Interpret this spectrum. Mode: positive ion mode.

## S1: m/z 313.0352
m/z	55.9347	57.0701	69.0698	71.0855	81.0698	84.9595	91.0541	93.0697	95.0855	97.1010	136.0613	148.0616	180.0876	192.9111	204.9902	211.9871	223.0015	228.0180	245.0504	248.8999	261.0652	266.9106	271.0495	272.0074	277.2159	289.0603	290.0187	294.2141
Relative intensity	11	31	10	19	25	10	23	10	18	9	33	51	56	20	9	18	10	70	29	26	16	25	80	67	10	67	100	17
Low-mass fragments fit 148.0616 C6H6N5+, 136.0613 C5H6N5+, 97.1010 C7H13+, 95.0855 C7H11+, 93.0697 C7H9+, 91.0541 C7H7+, 81.0698 C6H9+, 71.0855 C5H11+, 69.0698 C5H9+, 57.0701 C4H9+. Retention time: 0.6 min.

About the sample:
Source: Alternaria
MS platform: Q Exactive
Study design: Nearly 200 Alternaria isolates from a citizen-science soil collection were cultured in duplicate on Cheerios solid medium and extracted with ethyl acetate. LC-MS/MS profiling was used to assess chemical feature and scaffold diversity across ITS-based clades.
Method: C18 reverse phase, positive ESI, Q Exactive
Extract: ethyl acetate
Material: fungal culture extract
Time: 3 weeks
Data set: Chemical and Genetic Fungal Diversity
